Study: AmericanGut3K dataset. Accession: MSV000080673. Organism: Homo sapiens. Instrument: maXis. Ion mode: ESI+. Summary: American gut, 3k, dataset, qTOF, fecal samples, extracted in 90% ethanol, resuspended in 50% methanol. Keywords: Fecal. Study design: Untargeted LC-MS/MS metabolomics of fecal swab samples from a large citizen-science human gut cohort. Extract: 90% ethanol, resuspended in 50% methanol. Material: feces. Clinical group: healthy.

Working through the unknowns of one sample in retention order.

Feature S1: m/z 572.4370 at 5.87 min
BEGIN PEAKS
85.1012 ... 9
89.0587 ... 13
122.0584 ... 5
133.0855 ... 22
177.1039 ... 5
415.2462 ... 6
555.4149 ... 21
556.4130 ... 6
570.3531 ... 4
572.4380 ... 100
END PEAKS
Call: Best ion formula, uncertain: C28H62NO10+.

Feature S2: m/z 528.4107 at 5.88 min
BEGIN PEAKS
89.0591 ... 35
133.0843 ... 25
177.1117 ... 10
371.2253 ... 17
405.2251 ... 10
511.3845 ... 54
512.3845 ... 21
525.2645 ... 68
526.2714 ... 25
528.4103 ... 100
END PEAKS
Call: Mass differences fit NH3 to 511.3845. Fragment formulas: 511.3845 C26H55O9+, 89.0591 C4H9O2+. Likely formula C26H54O9 ([M+NH4]+, ion C26H58NO9+).

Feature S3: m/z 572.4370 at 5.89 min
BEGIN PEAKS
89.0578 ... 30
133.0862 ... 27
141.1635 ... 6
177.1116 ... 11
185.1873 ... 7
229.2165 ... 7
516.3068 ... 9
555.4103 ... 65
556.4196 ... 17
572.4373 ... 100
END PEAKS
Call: Mass differences fit NH3 to 555.4103. Best ion formula, uncertain: C28H62NO10+.
Candidates for C28H58O10 [M+NH4]+, with the chance of each: 0.14 CCCCCCCCCCOCCOCCOCCOCCOCCOCCOCCOCCOCCO; 0.86 none of these

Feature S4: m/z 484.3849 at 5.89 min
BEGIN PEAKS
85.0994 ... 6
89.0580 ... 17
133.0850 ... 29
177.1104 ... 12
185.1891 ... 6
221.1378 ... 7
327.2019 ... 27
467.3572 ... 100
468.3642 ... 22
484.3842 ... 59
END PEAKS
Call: Mass differences fit NH3 to 467.3572. Tentatively CCCCCCCCCCOCCOCCOCCOCCOCCOCCOCCO or a related isomer (C24H50O8, [M+NH4]+). Class: Organooxygen compounds.
Candidates for C24H50O8 [M+NH4]+, with the chance of each: 0.58 CCCCCCCCCCOCCOCCOCCOCCOCCOCCOCCO; 0.06 CC(C)CCCCCCCOCCOCCOCCOCCOCCOCCOCCO; 0.36 none of these

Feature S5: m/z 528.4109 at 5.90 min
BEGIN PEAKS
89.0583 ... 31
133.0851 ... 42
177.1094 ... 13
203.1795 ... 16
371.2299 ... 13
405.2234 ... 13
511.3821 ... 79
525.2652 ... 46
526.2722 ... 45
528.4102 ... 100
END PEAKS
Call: Mass differences fit NH3 to 511.3821. Likely formula C26H54O9 ([M+NH4]+, ion C26H58NO9+).

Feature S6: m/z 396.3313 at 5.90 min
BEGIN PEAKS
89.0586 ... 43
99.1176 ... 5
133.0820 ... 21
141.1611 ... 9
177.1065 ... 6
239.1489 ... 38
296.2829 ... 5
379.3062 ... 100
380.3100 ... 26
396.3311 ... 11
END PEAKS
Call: Tentatively 2-[2-[2-[2-(2-decoxyethoxy)ethoxy]ethoxy]ethoxy]ethanol, CCCCCCCCCCOCCOCCOCCOCCOCCO or a related isomer (C20H42O6, [M+NH4]+). Class: Organooxygen compounds. A better scan would help confirm this.
Candidates for C20H42O6 [M+NH4]+, with the chance of each: 0.52 2-[2-[2-[2-(2-decoxyethoxy)ethoxy]ethoxy]ethoxy]ethanol, CCCCCCCCCCOCCOCCOCCOCCOCCO; 0.06 CCCCC(C)CCCCOCCOCCOCCOCCOCCO; 0.04 CCCCCC(CCC)COCCOCCOCCOCCOCCO; 0.38 none of these

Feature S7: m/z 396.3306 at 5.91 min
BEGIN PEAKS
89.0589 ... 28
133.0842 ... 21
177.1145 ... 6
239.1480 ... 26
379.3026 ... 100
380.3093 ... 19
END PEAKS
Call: Mass differences fit NH3 to 379.3026. Main product ions: 379.3026 C20H43O6+, 239.1480 C10H23O6+, 89.0589 C4H9O2+. Tentatively 2-[2-[2-[2-(2-decoxyethoxy)ethoxy]ethoxy]ethoxy]ethanol, CCCCCCCCCCOCCOCCOCCOCCOCCO or a related isomer (C20H42O6, [M+NH4]+).
Candidates for C20H42O6 [M+NH4]+, with the chance of each: 0.35 2-[2-[2-[2-(2-decoxyethoxy)ethoxy]ethoxy]ethoxy]ethanol, CCCCCCCCCCOCCOCCOCCOCCOCCO; 0.11 CC(C)CCCCCCCOCCOCCOCCOCCOCCO; 0.05 CCCCCCC(C)CCOCCOCCOCCOCCOCCO; 0.05 CCCCC(C)CCCCOCCOCCOCCOCCOCCO; 0.05 CCCCCCCC(C)COCCOCCOCCOCCOCCO; 0.39 none of these

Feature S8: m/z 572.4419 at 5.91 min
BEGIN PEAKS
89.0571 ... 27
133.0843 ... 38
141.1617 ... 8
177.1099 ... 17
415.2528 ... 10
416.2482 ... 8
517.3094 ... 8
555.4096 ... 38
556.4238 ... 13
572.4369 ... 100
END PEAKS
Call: Best ion formula, uncertain: C34H58N3O4+.

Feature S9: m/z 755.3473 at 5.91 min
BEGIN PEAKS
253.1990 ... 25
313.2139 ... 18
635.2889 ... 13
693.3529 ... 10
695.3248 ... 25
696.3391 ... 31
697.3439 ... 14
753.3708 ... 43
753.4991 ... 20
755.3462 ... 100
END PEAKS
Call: Mass differences fit C2H4O2 to 695.3248. Best ion formula, uncertain: C35H56NaO16+. This ion alone may not settle the call.

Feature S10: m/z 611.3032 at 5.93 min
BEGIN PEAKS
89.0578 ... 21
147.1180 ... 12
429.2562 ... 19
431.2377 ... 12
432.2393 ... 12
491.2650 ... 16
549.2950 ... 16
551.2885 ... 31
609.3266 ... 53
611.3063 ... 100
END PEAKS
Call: Mass differences fit C6H12O6 to 431.2377. Best ion formula, uncertain: C29H48NaO12+. A better scan would help confirm this.

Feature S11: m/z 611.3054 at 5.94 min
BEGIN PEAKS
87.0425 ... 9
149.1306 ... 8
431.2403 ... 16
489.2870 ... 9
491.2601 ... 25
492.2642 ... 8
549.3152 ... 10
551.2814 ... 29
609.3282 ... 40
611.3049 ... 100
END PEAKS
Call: Mass differences fit C2H4O2 to 551.2814, C6H12O6 to 431.2403. Best ion formula, uncertain: C29H48NaO12+. A better scan would help confirm this.

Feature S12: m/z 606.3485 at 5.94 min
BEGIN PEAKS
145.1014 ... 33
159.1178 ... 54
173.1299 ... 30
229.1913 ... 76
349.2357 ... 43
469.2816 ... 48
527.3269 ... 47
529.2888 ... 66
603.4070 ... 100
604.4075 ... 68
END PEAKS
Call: Best ion formula, uncertain: C29H52NO12+. A better scan would help confirm this.

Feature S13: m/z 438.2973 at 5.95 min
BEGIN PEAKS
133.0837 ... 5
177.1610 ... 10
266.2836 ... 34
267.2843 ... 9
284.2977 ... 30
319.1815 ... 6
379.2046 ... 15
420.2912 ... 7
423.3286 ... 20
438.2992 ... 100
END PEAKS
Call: The ion is C21H45NO6P+. A better scan would help confirm this.

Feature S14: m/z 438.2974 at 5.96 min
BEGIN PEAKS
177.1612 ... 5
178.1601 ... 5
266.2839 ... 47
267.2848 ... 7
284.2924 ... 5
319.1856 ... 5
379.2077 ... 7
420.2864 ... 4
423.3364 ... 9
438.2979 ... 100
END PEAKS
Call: A weak lead: LPE O-16:1, C21H44NO6P, [M+H]+.

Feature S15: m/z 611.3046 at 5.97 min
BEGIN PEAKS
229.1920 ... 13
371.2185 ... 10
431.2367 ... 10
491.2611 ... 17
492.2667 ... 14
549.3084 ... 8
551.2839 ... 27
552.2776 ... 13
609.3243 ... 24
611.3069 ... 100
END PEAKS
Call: Mass differences fit C2H4O2 to 551.2839. Best ion formula, uncertain: C29H48NaO12+. A better scan would help confirm this.
